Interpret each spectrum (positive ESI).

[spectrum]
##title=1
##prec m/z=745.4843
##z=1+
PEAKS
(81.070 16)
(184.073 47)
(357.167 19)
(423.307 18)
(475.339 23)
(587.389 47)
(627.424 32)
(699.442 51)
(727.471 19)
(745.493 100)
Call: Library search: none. No confident formula. Precursor loses H2O to 727.471, C2H6O to 699.442. By mass alone: 81.070 C6H9+. It comes off at 532 s.

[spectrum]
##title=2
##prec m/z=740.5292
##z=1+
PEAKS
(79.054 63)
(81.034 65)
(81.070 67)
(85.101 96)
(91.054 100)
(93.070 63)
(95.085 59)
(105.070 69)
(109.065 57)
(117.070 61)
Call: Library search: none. Tentative formulas, best first: C41H74NO10+, score 0.34. By mass alone: 117.070 C9H9+, 105.070 C8H9+, 95.085 C7H11+, 93.070 C7H9+, 91.054 C7H7+, 85.101 C6H13+, 81.070 C6H9+, 79.054 C6H7+. Commonly read as 91.054 (benzyl or tropylium), though other structures fit. It comes off at 524 s.

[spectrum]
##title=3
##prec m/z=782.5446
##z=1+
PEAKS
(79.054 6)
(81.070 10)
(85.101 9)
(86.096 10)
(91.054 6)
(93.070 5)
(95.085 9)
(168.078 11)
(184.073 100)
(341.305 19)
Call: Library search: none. No confident formula. By mass alone: 95.085 C7H11+, 93.070 C7H9+, 91.054 C7H7+, 86.096 C5H12N+, 85.101 C6H13+, 81.070 C6H9+, 79.054 C6H7+. It comes off at 532 s.

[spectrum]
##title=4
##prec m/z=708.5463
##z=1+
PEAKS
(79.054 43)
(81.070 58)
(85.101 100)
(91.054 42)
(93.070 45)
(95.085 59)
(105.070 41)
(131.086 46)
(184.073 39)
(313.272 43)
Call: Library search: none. No confident formula. By mass alone: 131.086 C10H11+, 105.070 C8H9+, 95.085 C7H11+, 93.070 C7H9+, 91.054 C7H7+, 85.101 C6H13+, 81.070 C6H9+, 79.054 C6H7+. Commonly read as 91.054 (benzyl or tropylium), though other structures fit. It comes off at 521 s.

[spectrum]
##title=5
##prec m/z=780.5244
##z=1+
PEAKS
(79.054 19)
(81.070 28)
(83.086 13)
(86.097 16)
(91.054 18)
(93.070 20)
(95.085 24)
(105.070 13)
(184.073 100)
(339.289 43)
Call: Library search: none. No confident formula. By mass alone: 105.070 C8H9+, 95.085 C7H11+, 93.070 C7H9+, 91.054 C7H7+, 86.097 C5H12N+, 83.086 C6H11+, 81.070 C6H9+, 79.054 C6H7+. Commonly read as 91.054 (benzyl or tropylium), though other structures fit. It comes off at 526 s.

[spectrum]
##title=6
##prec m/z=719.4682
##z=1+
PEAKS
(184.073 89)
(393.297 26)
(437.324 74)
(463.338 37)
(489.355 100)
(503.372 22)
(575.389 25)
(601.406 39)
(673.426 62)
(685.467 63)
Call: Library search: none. No confident formula. Precursor loses C2H6O to 673.426. It comes off at 523 s.

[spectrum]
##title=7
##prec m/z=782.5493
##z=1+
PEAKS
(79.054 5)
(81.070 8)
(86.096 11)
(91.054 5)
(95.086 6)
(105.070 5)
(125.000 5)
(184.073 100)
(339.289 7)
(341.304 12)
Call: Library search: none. No confident formula. By mass alone: 95.086 C7H11+, 86.096 C5H12N+, 81.070 C6H9+, 79.054 C6H7+. It comes off at 520 s.

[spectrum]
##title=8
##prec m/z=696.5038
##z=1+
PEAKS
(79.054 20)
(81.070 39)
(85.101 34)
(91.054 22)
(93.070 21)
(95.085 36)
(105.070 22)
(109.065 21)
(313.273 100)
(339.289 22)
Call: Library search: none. Tentative formulas, best first: C39H70NO9+, score 0.43. By mass alone: 105.070 C8H9+, 95.085 C7H11+, 93.070 C7H9+, 91.054 C7H7+, 85.101 C6H13+, 81.070 C6H9+, 79.054 C6H7+. Commonly read as 91.054 (benzyl or tropylium), though other structures fit. It comes off at 524 s.

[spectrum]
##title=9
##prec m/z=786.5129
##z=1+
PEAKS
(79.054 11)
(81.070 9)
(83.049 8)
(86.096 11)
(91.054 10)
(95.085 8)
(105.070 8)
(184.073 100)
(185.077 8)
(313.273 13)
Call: Best ion formula, uncertain: C45H73NO8P+. Estimated probability 0.50. It comes off at 517 s.
Assigned peaks: 313.273 C19H37O3+; 105.070 C8H9+; 95.085 C7H11+; 91.054 C7H7+; 86.096 C5H12N+; 83.049 C5H7O+; 81.070 C6H9+; 79.054 C6H7+

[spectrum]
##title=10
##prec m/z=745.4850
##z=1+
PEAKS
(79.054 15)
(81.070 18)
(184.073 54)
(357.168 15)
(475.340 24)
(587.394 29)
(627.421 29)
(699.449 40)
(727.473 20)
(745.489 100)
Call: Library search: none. No confident formula. Precursor loses H2O to 727.473. By mass alone: 81.070 C6H9+, 79.054 C6H7+. It comes off at 526 s.

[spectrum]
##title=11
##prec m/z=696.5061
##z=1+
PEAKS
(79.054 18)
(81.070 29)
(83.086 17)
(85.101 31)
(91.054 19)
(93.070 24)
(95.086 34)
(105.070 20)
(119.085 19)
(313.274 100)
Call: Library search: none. Tentative formulas, best first: C39H70NO9+, score 0.27. By mass alone: 119.085 C9H11+, 105.070 C8H9+, 95.086 C7H11+, 93.070 C7H9+, 91.054 C7H7+, 85.101 C6H13+, 83.086 C6H11+, 81.070 C6H9+, 79.054 C6H7+. Commonly read as 91.054 (benzyl or tropylium), though other structures fit. It comes off at 522 s.

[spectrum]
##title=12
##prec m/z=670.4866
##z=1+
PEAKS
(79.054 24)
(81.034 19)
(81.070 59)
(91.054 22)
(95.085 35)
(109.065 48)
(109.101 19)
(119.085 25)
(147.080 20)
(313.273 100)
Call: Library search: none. Tentative formulas, best first: C37H68NO9+, score 0.39. By mass alone: 119.085 C9H11+, 109.101 C8H13+, 95.085 C7H11+, 91.054 C7H7+, 81.070 C6H9+, 79.054 C6H7+. Commonly read as 91.054 (benzyl or tropylium), though other structures fit. It comes off at 528 s.

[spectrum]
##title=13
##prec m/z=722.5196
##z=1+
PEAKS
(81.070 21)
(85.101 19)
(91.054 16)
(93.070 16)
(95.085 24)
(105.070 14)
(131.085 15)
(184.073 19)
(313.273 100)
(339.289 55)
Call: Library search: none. Tentative formulas, best first: C41H72NO9+, score 0.40. By mass alone: 131.085 C10H11+, 105.070 C8H9+, 95.085 C7H11+, 93.070 C7H9+, 91.054 C7H7+, 85.101 C6H13+, 81.070 C6H9+. Commonly read as 91.054 (benzyl or tropylium), though other structures fit. It comes off at 524 s.

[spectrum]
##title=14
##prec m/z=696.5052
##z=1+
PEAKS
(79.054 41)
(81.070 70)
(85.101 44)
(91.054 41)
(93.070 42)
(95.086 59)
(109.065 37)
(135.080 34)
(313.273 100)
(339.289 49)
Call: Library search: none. Tentative formulas, best first: C39H70NO9+, score 0.40. By mass alone: 95.086 C7H11+, 93.070 C7H9+, 91.054 C7H7+, 85.101 C6H13+, 81.070 C6H9+, 79.054 C6H7+. Commonly read as 91.054 (benzyl or tropylium), though other structures fit. It comes off at 529 s.

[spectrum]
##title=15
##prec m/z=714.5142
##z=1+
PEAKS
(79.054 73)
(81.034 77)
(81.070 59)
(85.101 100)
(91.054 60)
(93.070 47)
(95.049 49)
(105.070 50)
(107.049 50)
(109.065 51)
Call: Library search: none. Tentative formulas, best first: C39H72NO10+, score 0.32. By mass alone: 105.070 C8H9+, 93.070 C7H9+, 91.054 C7H7+, 85.101 C6H13+, 81.070 C6H9+, 79.054 C6H7+. Commonly read as 91.054 (benzyl or tropylium), though other structures fit. It comes off at 518 s.

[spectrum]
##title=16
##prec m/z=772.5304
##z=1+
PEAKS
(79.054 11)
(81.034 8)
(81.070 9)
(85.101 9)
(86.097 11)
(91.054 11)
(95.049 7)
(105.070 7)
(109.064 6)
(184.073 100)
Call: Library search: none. No confident formula. By mass alone: 105.070 C8H9+, 91.054 C7H7+, 86.097 C5H12N+, 85.101 C6H13+, 81.070 C6H9+, 81.034 C5H5O+, 79.054 C6H7+. It comes off at 528 s.

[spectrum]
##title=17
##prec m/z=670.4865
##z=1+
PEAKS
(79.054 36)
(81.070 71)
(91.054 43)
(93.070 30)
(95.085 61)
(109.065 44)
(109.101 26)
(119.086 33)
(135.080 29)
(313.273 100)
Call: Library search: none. Tentative formulas, best first: C37H68NO9+, score 0.28. By mass alone: 119.086 C9H11+, 109.101 C8H13+, 95.085 C7H11+, 93.070 C7H9+, 91.054 C7H7+, 81.070 C6H9+, 79.054 C6H7+. Commonly read as 91.054 (benzyl or tropylium), though other structures fit. It comes off at 522 s.

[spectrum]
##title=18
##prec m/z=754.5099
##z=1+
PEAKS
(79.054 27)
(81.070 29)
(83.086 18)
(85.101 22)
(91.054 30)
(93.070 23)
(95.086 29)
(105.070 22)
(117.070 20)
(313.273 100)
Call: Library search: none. Tentative formulas, best first: C41H72NO11+, score 0.20. By mass alone: 117.070 C9H9+, 105.070 C8H9+, 95.086 C7H11+, 93.070 C7H9+, 91.054 C7H7+, 85.101 C6H13+, 83.086 C6H11+, 81.070 C6H9+, 79.054 C6H7+. Commonly read as 91.054 (benzyl or tropylium), though other structures fit. It comes off at 531 s.

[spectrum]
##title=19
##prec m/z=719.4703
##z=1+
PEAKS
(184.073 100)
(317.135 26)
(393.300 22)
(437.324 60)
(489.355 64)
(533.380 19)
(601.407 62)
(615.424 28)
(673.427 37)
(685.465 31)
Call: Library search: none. No confident formula. Precursor loses C2H6O to 673.427. It comes off at 518 s.

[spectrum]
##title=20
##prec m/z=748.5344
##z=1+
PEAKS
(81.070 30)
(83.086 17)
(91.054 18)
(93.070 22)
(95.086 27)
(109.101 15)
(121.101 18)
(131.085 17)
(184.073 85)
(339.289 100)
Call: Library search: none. No confident formula. By mass alone: 131.085 C10H11+, 121.101 C9H13+, 109.101 C8H13+, 95.086 C7H11+, 93.070 C7H9+, 91.054 C7H7+, 83.086 C6H11+, 81.070 C6H9+. Commonly read as 91.054 (benzyl or tropylium), though other structures fit. It comes off at 528 s.

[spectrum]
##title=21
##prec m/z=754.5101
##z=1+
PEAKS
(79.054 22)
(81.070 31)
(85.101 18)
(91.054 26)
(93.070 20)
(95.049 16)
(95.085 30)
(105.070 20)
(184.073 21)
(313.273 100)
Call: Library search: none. Tentative formulas, best first: C41H72NO11+, score 0.21. By mass alone: 105.070 C8H9+, 95.085 C7H11+, 93.070 C7H9+, 91.054 C7H7+, 85.101 C6H13+, 81.070 C6H9+, 79.054 C6H7+. Commonly read as 91.054 (benzyl or tropylium), though other structures fit. It comes off at 525 s.

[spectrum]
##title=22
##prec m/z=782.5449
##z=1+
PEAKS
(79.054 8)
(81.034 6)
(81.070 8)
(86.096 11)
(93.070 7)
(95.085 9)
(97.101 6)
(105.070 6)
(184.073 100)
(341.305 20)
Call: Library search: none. No confident formula. By mass alone: 105.070 C8H9+, 97.101 C7H13+, 95.085 C7H11+, 93.070 C7H9+, 86.096 C5H12N+, 81.070 C6H9+, 79.054 C6H7+. It comes off at 521 s.

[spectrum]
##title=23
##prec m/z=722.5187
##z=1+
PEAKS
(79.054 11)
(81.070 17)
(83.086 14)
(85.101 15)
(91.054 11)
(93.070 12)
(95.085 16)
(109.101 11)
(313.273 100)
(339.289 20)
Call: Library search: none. Tentative formulas, best first: C41H72NO9+, score 0.38. By mass alone: 109.101 C8H13+, 95.085 C7H11+, 93.070 C7H9+, 91.054 C7H7+, 85.101 C6H13+, 83.086 C6H11+, 81.070 C6H9+, 79.054 C6H7+. It comes off at 530 s.

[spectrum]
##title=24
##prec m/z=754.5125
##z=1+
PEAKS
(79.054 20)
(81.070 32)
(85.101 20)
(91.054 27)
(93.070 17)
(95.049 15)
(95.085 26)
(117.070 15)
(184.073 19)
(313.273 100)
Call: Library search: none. Tentative formulas, best first: C41H72NO11+, score 0.11. By mass alone: 117.070 C9H9+, 95.085 C7H11+, 93.070 C7H9+, 91.054 C7H7+, 85.101 C6H13+, 81.070 C6H9+, 79.054 C6H7+. Commonly read as 91.054 (benzyl or tropylium), though other structures fit. It comes off at 524 s.

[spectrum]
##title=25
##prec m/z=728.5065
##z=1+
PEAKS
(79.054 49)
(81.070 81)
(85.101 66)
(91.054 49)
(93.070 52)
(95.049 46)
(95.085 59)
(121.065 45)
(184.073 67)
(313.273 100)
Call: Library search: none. Tentative formulas, best first: C43H70NO8+, score 0.15. By mass alone: 95.085 C7H11+, 93.070 C7H9+, 91.054 C7H7+, 85.101 C6H13+, 81.070 C6H9+, 79.054 C6H7+. Commonly read as 91.054 (benzyl or tropylium), though other structures fit. It comes off at 518 s.

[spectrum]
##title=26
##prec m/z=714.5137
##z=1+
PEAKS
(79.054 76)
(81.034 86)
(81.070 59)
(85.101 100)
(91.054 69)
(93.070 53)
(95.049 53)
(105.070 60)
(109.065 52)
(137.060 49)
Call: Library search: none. Tentative formulas, best first: C39H72NO10+, score 0.32. By mass alone: 105.070 C8H9+, 93.070 C7H9+, 91.054 C7H7+, 85.101 C6H13+, 81.070 C6H9+, 79.054 C6H7+. Commonly read as 91.054 (benzyl or tropylium), though other structures fit. It comes off at 524 s.

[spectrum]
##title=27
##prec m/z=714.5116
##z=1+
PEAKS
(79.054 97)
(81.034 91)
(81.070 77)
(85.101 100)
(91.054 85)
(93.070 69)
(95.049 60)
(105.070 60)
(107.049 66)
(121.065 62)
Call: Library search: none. Tentative formulas, best first: C39H72NO10+, score 0.17. By mass alone: 105.070 C8H9+, 93.070 C7H9+, 91.054 C7H7+, 85.101 C6H13+, 81.070 C6H9+, 81.034 C5H5O+, 79.054 C6H7+. Commonly read as 91.054 (benzyl or tropylium), though other structures fit. It comes off at 528 s.

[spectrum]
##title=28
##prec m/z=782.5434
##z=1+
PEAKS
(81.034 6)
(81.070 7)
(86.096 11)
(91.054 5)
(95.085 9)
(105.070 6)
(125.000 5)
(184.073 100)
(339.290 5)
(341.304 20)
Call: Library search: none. No confident formula. By mass alone: 105.070 C8H9+, 95.085 C7H11+, 86.096 C5H12N+, 81.070 C6H9+. It comes off at 527 s.

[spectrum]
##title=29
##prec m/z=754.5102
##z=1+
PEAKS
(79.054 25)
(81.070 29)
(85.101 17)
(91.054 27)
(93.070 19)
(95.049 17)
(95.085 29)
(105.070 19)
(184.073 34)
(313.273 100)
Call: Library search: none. No confident formula. By mass alone: 105.070 C8H9+, 95.085 C7H11+, 93.070 C7H9+, 91.054 C7H7+, 85.101 C6H13+, 81.070 C6H9+, 79.054 C6H7+. Commonly read as 91.054 (benzyl or tropylium), though other structures fit. It comes off at 519 s.

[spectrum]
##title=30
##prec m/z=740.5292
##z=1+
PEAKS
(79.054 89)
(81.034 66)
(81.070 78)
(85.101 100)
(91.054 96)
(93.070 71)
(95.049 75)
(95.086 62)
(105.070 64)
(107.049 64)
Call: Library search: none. Tentative formulas, best first: C41H74NO10+, score 0.34. By mass alone: 105.070 C8H9+, 95.086 C7H11+, 93.070 C7H9+, 91.054 C7H7+, 85.101 C6H13+, 81.070 C6H9+, 79.054 C6H7+. Commonly read as 91.054 (benzyl or tropylium), though other structures fit. It comes off at 530 s.

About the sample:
Source: Tunicata
Mass spectrometer: 6545 Q-TOF LC/MS
Preparation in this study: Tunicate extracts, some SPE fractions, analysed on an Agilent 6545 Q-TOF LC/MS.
Material: tunicate
Method: Agilent 6545 Q-TOF LC/MS
Data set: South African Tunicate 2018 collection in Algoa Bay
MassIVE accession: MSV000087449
